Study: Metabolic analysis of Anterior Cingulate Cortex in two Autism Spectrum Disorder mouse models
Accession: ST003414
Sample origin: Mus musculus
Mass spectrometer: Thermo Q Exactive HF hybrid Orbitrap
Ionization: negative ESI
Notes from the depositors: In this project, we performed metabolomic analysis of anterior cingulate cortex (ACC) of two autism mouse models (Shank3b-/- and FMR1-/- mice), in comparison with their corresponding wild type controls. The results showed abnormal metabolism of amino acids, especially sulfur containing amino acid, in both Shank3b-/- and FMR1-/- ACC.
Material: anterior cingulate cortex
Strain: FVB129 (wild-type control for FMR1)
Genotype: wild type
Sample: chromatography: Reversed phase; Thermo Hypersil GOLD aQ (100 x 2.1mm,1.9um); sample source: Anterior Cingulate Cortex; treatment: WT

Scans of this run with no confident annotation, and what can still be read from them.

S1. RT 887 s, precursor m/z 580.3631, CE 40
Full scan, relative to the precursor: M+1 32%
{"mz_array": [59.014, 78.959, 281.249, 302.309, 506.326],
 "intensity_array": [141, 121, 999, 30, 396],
 "label": ["C2H3O2-", "O3P-", "C18H33O2-", "", "C25H49NO7P- loss of C3H6O2"]}
ID: Tentatively the lipid LPC 18:1 (C26H52NO7P, [M+CH3COO]-). (p = 0.57)

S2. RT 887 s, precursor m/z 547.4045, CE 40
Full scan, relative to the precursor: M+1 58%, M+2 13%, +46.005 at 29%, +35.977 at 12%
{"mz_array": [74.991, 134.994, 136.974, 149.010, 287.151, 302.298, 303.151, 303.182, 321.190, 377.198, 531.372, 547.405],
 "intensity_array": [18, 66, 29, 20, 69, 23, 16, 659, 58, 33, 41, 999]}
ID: Tentative formulas, best first: C30H59O6S- 0.31. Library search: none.

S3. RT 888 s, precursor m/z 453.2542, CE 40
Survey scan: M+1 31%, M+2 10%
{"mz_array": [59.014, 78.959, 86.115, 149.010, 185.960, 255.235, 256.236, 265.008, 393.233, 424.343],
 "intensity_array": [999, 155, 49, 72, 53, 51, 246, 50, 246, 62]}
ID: Precursor loses C2H4O2 to 393.233. Tentative formulas, best first: C21H43O6P2- 0.16; C21H41O8S- 0.12. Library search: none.

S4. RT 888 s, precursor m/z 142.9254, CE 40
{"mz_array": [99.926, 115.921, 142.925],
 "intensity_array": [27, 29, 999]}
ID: Ion formula probably C3BrN2-.

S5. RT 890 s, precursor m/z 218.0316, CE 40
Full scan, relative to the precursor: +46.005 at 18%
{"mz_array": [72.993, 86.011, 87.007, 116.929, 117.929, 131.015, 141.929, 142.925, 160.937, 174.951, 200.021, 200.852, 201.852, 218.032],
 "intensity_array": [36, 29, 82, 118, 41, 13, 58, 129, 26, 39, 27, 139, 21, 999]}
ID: Reads as inorganic or metal-containing ion. (p = 0.80)

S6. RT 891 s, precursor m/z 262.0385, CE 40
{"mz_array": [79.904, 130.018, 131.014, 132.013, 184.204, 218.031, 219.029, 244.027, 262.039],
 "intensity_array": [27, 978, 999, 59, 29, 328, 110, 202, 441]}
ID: Reads as metal adduct ion. (p = 0.60)

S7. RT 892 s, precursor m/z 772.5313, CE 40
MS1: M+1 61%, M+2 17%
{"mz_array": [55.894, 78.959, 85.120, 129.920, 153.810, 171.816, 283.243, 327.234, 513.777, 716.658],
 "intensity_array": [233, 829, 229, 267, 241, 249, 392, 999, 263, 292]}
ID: Tentatively the lipid PE O-40:8 (C45H76NO7P, [M-H]-).

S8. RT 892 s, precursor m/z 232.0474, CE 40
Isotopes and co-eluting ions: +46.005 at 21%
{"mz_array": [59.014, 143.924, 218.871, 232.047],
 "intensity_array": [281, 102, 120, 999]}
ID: Reads as inorganic or metal-containing ion. This scan alone may not settle the call. (p = 0.78)

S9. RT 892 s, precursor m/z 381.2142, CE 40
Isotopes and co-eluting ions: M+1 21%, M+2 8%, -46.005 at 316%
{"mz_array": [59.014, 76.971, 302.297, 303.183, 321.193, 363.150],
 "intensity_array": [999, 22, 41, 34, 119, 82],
 "label": ["C2H3O2-", "", "", "", "C15H29O7- loss of C2H4O2", ""]}
ID: Ion formula probably C17H33O9-. This scan alone may not settle the call. (p = 0.76)

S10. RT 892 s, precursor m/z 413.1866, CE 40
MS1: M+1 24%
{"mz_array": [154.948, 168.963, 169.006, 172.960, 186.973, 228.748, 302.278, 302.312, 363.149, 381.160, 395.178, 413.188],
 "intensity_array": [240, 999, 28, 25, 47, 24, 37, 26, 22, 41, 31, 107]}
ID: Tentative formulas, best first: C17H33O9S- 0.15. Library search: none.

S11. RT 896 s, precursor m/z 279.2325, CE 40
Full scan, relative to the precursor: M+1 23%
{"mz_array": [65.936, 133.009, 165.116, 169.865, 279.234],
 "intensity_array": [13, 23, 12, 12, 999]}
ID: Ion formula probably C18H31O2-. This scan alone may not settle the call.

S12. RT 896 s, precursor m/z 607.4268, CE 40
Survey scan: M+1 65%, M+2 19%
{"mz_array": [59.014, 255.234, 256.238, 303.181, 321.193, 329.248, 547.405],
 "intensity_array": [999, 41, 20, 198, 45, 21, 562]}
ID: Precursor loses C2H4O2 to 547.405. No confident formula. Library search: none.

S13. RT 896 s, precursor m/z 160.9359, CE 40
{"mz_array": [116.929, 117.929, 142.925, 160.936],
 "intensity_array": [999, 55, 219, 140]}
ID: Reads as inorganic or metal-containing ion. (p = 0.80)

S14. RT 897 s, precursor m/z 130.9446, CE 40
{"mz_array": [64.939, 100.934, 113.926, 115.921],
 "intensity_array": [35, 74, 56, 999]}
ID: Reads as inorganic or metal-containing ion. (p = 0.80)

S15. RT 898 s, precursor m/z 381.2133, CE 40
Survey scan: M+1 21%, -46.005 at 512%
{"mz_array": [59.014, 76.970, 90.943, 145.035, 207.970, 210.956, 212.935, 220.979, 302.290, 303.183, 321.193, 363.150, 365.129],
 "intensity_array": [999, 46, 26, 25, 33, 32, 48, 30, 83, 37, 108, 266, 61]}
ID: Precursor loses C2H4O2 to 321.193. Tentative formulas, best first: C17H33O9- 0.34. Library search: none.

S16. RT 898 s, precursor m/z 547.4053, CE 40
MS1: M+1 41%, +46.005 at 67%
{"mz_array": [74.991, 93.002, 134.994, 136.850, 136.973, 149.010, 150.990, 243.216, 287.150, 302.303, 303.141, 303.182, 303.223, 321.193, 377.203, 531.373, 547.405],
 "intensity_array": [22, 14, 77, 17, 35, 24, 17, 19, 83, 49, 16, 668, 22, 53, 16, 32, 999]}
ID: Tentative formulas, best first: C30H59O6S- 0.35. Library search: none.

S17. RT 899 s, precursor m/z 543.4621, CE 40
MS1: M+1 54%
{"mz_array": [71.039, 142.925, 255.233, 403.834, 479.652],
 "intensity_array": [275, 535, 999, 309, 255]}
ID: Ion formula probably C32H63O6-. This scan alone may not settle the call. Some main peaks are unassigned, so the spectrum may be mixed.

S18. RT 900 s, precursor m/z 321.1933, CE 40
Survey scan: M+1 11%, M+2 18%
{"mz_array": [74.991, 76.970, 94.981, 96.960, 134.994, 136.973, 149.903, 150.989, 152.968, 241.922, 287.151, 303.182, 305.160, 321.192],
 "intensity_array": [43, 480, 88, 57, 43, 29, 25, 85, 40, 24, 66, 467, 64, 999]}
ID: Precursor loses H2O to 303.182. Tentative formulas, best first: C16H33O2S2- 0.10. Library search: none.

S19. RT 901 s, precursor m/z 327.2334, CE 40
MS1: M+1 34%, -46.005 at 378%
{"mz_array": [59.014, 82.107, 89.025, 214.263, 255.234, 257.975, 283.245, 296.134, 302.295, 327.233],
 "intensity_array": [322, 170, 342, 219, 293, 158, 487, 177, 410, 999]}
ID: Ion formula probably C22H31O2-.

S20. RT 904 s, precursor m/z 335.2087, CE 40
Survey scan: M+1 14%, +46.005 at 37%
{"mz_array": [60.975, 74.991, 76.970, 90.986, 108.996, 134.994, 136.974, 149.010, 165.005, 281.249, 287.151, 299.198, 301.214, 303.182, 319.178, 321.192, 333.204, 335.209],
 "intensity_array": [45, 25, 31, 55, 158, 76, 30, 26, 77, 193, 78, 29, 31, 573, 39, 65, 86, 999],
 "label": ["", "", "", "", "", "C3H3O6-", "C2HO7- loss of C14H30", "C4H5O6- loss of C12H26O", "C4H5O7- loss of C12H26", "", "C14H23O6- loss of C2H8O", "", "", "C15H27O6- loss of CH4O", "C15H27O7- loss of CH4", "C15H29O7- loss of CH2", "", ""]}
ID: Ion formula probably C16H31O7-. This ion alone may not settle the call. (p = 0.59)

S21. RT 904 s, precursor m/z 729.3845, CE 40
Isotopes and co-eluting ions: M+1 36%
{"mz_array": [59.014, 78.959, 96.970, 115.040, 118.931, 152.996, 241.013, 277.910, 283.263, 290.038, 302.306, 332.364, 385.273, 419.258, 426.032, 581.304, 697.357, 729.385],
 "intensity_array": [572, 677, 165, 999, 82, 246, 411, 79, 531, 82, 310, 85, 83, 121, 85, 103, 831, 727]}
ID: Precursor loses CH4O to 697.357. No confident formula. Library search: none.

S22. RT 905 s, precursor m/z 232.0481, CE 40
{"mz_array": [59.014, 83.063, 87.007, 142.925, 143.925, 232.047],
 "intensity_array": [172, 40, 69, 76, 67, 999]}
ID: Reads as inorganic or metal-containing ion. This scan alone may not settle the call. (p = 0.77)

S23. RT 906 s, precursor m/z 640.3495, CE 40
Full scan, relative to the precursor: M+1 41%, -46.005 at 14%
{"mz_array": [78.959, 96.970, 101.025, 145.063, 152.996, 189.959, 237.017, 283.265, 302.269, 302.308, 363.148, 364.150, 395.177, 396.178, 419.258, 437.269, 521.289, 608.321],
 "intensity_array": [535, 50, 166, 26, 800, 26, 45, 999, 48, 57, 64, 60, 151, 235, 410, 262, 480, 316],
 "label": ["O3P-", "H2O4P-", "C4H5O3-", "", "C3H6O5P-", "", "", "C18H35O2-", "", "C18H40NO2-", "", "", "", "", "C21H40O6P-", "C21H42O7P-", "C25H46O9P- loss of C4H9NO3", "C28H51NO11P- loss of CH4O"]}
ID: Ion formula probably C29H55NO12P-. (p = 0.57)

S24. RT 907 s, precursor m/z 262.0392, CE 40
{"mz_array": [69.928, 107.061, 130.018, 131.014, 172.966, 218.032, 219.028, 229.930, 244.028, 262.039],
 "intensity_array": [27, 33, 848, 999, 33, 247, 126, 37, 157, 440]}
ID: Reads as metal adduct ion. (p = 0.60)

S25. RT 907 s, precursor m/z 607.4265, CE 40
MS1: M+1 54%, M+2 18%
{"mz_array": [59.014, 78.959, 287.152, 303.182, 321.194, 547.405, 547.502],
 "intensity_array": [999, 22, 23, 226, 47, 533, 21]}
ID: Precursor loses C2H4O2 to 547.405. No confident formula. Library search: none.
